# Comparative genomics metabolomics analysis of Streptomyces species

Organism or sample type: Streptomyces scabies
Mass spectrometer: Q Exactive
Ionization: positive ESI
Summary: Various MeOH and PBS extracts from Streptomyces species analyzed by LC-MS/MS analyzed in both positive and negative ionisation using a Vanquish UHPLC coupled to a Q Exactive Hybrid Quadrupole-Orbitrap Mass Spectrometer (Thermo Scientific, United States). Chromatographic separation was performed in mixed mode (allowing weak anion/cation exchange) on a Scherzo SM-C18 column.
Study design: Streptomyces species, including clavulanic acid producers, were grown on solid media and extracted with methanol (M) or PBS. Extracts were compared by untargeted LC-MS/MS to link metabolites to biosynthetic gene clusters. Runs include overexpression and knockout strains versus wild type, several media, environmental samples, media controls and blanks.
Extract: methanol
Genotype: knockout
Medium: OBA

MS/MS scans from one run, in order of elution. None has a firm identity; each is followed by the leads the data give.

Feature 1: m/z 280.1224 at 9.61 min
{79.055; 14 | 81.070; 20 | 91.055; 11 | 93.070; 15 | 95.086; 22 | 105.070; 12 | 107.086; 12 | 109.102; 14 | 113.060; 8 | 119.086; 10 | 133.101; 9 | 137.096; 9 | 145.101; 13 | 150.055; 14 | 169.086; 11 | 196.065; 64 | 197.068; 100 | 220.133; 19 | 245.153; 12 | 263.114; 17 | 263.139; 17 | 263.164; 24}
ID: Best ion formula, uncertain: C12H18N5OS+. This spectrum alone may not be enough to confirm it.

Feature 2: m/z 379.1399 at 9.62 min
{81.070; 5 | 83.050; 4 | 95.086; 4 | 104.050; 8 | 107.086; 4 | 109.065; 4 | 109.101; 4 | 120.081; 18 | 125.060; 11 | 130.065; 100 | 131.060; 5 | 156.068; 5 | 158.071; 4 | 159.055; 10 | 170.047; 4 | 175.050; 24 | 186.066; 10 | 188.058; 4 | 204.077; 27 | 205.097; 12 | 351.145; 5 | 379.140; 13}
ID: [M+H]+ of C20H18N4O4; probably Des-n-methylthaxtomin c, O=C1NC(Cc2c[nH]c3cccc([N+](=O)[O-])c23)C(=O)NC1Cc1ccccc1 or a near isomer. (p = 0.79).
Ranked candidates for C20H18N4O4 [M+H]+: Des-n-methylthaxtomin c, O=C1NC(Cc2c[nH]c3cccc([N+](=O)[O-])c23)C(=O)NC1Cc1ccccc1, p=0.79 | other, p=0.21
Assigned peaks: 379.140 = precursor | 351.145 = C19H19N4O3+ | 205.097 = C11H13N2O2+ | 204.077 = C10H10N3O2+ | 186.066 = C10H8N3O+ | 175.050 = C9H7N2O2+ | 159.055 = C9H7N2O+ | 131.060 = C8H7N2+ | 130.065 = C9H8N+ | 125.060 = C7H9O2+ | 120.081 = C8H10N+ | 109.101 = C8H13+ | 104.050 = C7H6N+ | 95.086 = C7H11+ | 83.050 = C5H7O+ | 81.070 = C6H9+

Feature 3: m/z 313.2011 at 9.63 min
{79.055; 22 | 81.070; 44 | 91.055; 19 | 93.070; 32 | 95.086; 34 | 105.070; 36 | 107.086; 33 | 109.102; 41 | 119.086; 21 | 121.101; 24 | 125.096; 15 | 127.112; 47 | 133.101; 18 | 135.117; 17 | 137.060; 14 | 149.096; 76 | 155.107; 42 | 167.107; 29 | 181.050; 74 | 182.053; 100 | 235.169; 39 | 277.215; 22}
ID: Best ion formula, uncertain: C17H29O5+. (p = 0.68).
Ranked candidates for C17H28O5 [M+H]+: Arteether, CCOC1OC2OC3(C)CCC4C(C)CCC(C1C)C24OO3, p=0.30 | CC(=O)OC1C(C(C)(C)O)CCC2(C)OC2CCC2(C)OC12, p=0.13 | CC(=O)OC1C(C(C)C)CCC2(C)OC2CC(O)C2(C)OC12, p=0.07 | other, p=0.50
Assigned peaks: 235.169 = C15H23O2+ | 167.107 = C10H15O2+ | 155.107 = C9H15O2+ | 149.096 = C10H13O+ | 137.060 = C8H9O2+ | 135.117 = C10H15+ | 133.101 = C10H13+ | 127.112 = C8H15O+ | 125.096 = C8H13O+ | 121.101 = C9H13+ | 119.086 = C9H11+ | 109.102 = C8H13+ | 107.086 = C8H11+ | 105.070 = C8H9+ | 95.086 = C7H11+ | 93.070 = C7H9+ | 91.055 = C7H7+ | 81.070 = C6H9+ | 79.055 = C6H7+

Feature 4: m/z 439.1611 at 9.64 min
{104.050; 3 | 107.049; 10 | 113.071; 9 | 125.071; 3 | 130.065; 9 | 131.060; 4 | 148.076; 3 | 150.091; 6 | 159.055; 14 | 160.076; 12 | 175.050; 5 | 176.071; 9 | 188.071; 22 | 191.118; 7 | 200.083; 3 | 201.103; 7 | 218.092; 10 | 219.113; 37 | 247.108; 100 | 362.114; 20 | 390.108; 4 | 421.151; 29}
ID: Tentatively O-thaxtomin A, CN1C(=O)C(O)(Cc2ccccc2O)N(C)C(=O)C1Cc1c[nH]c2cccc([N+](=O)[O-])c12 or a related isomer (C22H22N4O6, [M+H]+). Likely class: Carboxylic acids and derivatives. (p = 0.51).
Assigned peaks: 421.151 = C22H21N4O5+ | 390.108 = C21H16N3O5+ | 362.114 = C20H16N3O4+ | 247.108 = C13H15N2O3+ | 219.113 = C12H15N2O2+ | 218.092 = C11H12N3O2+ | 201.103 = C12H13N2O+ | 191.118 = C11H15N2O+ | 188.071 = C11H10NO2+ | 176.071 = C10H10NO2+ | 175.050 = C9H7N2O2+ | 160.076 = C10H10NO+ | 159.055 = C9H7N2O+ | 150.091 = C9H12NO+ | 131.060 = C8H7N2+ | 130.065 = C9H8N+ | 113.071 = C5H9N2O+ | 107.049 = C7H7O+

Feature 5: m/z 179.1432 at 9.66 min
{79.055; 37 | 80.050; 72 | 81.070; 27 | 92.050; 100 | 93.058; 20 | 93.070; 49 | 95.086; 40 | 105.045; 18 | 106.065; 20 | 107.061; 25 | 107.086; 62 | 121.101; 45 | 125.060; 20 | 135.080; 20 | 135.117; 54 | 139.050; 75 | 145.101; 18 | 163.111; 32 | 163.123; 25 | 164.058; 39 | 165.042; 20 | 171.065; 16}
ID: Likely formula C12H18O ([M+H]+, ion C12H19O+). Much of the strong signal is not assigned to this ion.

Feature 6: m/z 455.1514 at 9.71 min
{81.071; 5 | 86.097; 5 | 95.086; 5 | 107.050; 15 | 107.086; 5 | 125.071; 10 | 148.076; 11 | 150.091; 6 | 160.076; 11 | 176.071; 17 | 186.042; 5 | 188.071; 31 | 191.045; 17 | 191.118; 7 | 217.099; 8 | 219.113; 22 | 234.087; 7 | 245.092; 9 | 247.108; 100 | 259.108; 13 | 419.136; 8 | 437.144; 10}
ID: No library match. Formula candidates: C16H27N2O13+ (score 0.48, explains 84%); C27H24N2O3P+ (score 0.09, explains 88%). Small ions: 150.091 C9H12NO+, 125.071 C6H9N2O+, 107.086 C8H11+, 107.050 C7H7O+, 86.097 C5H12N+.

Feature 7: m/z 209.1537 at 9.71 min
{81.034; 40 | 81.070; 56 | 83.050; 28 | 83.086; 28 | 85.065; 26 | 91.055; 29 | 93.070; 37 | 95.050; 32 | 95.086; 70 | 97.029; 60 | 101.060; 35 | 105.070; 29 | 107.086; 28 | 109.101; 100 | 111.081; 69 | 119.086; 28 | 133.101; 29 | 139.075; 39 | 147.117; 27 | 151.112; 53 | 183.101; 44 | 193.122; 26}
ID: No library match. No confident formula. Small ions: 151.112 C10H15O+, 147.117 C11H15+, 133.101 C10H13+, 119.086 C9H11+, 111.081 C7H11O+, 109.101 C8H13+, 107.086 C8H11+, 105.070 C8H9+, 101.060 C5H9O2+, 97.029 C5H5O2+, 95.086 C7H11+, 95.050 C6H7O+, 93.070 C7H9+, 91.055 C7H7+, 85.065 C5H9O+, 83.086 C6H11+, 83.050 C5H7O+, 81.070 C6H9+, 81.034 C5H5O+.

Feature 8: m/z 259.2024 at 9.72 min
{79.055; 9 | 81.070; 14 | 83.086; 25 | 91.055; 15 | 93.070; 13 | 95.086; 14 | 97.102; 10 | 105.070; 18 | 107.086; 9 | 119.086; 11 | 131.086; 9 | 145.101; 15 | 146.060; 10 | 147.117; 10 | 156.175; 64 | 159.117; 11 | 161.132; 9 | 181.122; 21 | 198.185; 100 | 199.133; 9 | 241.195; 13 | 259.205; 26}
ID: Likely formula C13H26N2O3 ([M+H]+, ion C13H27N2O3+). (p = 0.76).
Assigned peaks: 259.205 = precursor | 199.133 = C11H19O3+ | 198.185 = C12H24NO+ | 181.122 = C11H17O2+ | 161.132 = C12H17+ | 159.117 = C12H15+ | 156.175 = C10H22N+ | 147.117 = C11H15+ | 145.101 = C11H13+ | 131.086 = C10H11+ | 119.086 = C9H11+ | 107.086 = C8H11+ | 105.070 = C8H9+ | 97.102 = C7H13+ | 95.086 = C7H11+ | 93.070 = C7H9+ | 91.055 = C7H7+ | 83.086 = C6H11+ | 81.070 = C6H9+ | 79.055 = C6H7+

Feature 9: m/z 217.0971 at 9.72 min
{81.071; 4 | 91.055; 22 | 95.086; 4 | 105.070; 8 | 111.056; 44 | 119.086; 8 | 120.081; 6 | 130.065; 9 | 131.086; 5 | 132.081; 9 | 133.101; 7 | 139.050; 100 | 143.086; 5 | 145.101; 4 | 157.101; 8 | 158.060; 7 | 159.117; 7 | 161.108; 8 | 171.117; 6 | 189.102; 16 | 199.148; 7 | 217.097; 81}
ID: Likely formula C12H12N2O2 ([M+H]+, ion C12H13N2O2+). (p = 0.84).
Assigned peaks: 217.097 = precursor | 189.102 = C11H13N2O+ | 161.108 = C10H13N2+ | 158.060 = C10H8NO+ | 145.101 = C11H13+ | 143.086 = C11H11+ | 139.050 = C6H7N2O2+ | 133.101 = C10H13+ | 132.081 = C9H10N+ | 131.086 = C10H11+ | 130.065 = C9H8N+ | 120.081 = C8H10N+ | 119.086 = C9H11+ | 111.056 = C5H7N2O+ | 105.070 = C8H9+ | 91.055 = C7H7+ | 81.071 = C6H9+

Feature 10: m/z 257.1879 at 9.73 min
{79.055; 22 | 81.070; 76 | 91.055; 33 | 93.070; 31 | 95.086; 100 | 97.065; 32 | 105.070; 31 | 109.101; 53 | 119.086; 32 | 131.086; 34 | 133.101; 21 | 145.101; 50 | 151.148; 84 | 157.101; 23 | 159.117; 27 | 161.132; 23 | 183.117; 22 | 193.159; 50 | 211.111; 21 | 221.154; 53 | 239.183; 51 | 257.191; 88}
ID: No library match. No confident formula. Small ions: 161.132 C12H17+, 159.117 C12H15+, 157.101 C12H13+, 151.148 C11H19+, 145.101 C11H13+, 133.101 C10H13+, 119.086 C9H11+, 109.101 C8H13+, 105.070 C8H9+, 97.065 C6H9O+, 95.086 C7H11+, 93.070 C7H9+, 91.055 C7H7+, 81.070 C6H9+, 79.055 C6H7+.

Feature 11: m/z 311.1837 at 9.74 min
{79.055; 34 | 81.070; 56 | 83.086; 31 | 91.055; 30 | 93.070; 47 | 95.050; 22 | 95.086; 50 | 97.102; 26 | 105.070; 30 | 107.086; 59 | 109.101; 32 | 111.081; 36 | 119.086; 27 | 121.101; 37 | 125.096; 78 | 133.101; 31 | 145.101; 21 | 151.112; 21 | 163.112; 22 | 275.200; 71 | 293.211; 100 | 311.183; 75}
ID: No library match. No confident formula. Small ions: 163.112 C11H15O+, 151.112 C10H15O+, 145.101 C11H13+, 133.101 C10H13+, 125.096 C8H13O+, 121.101 C9H13+, 119.086 C9H11+, 111.081 C7H11O+, 109.101 C8H13+, 107.086 C8H11+, 105.070 C8H9+, 97.102 C7H13+, 95.086 C7H11+, 95.050 C6H7O+, 93.070 C7H9+, 91.055 C7H7+, 83.086 C6H11+, 81.070 C6H9+, 79.055 C6H7+.

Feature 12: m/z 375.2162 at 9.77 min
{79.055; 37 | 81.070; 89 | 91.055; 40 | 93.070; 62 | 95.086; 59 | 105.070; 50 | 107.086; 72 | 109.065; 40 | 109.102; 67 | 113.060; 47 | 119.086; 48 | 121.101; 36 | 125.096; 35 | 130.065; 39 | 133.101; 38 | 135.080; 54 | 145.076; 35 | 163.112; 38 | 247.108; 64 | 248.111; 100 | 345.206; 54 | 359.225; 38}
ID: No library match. No confident formula. Mass differences fit CH2O to 345.206. Small ions: 163.112 C11H15O+, 145.076 C9H9N2+, 135.080 C9H11O+, 133.101 C10H13+, 130.065 C9H8N+, 125.096 C8H13O+, 121.101 C9H13+, 119.086 C9H11+, 113.060 C6H9O2+, 109.102 C8H13+, 109.065 C7H9O+, 107.086 C8H11+, 105.070 C8H9+, 95.086 C7H11+, 93.070 C7H9+, 91.055 C7H7+, 79.055 C6H7+.

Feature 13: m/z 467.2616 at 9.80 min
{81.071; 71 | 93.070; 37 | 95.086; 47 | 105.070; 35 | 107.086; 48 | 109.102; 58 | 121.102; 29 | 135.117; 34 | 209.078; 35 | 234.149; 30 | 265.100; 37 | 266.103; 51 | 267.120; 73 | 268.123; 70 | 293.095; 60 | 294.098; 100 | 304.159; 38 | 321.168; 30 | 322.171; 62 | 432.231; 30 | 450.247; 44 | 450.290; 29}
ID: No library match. No confident formula. Small ions: 135.117 C10H15+, 121.102 C9H13+, 109.102 C8H13+, 107.086 C8H11+, 105.070 C8H9+, 95.086 C7H11+, 93.070 C7H9+.

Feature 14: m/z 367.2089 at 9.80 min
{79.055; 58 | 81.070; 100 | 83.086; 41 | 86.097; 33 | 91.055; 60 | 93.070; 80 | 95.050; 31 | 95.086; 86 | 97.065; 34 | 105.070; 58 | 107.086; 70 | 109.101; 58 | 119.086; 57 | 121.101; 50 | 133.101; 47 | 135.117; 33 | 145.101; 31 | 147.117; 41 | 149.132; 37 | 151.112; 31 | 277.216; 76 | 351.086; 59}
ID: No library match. No confident formula. Small ions: 151.112 C10H15O+, 149.132 C11H17+, 147.117 C11H15+, 145.101 C11H13+, 135.117 C10H15+, 133.101 C10H13+, 121.101 C9H13+, 119.086 C9H11+, 109.101 C8H13+, 107.086 C8H11+, 105.070 C8H9+, 97.065 C6H9O+, 95.086 C7H11+, 95.050 C6H7O+, 93.070 C7H9+, 91.055 C7H7+, 86.097 C5H12N+, 83.086 C6H11+, 81.070 C6H9+.

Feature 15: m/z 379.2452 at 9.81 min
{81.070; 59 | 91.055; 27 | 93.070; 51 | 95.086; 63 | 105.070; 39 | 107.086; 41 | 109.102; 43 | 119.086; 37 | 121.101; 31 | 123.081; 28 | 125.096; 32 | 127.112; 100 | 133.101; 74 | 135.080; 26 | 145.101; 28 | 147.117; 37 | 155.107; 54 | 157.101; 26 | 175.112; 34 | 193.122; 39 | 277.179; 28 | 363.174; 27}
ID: Best ion formula, uncertain: C20H36NaO5+. This spectrum alone may not be enough to confirm it. (p = 0.60).
Assigned peaks: 277.179 = C17H25O3+ | 193.122 = C12H17O2+ | 175.112 = C12H15O+ | 157.101 = C12H13+ | 155.107 = C9H15O2+ | 147.117 = C11H15+ | 145.101 = C11H13+ | 135.080 = C9H11O+ | 133.101 = C10H13+ | 127.112 = C8H15O+ | 125.096 = C8H13O+ | 123.081 = C8H11O+ | 121.101 = C9H13+ | 119.086 = C9H11+ | 109.102 = C8H13+ | 107.086 = C8H11+ | 105.070 = C8H9+ | 95.086 = C7H11+ | 93.070 = C7H9+ | 91.055 = C7H7+ | 81.070 = C6H9+
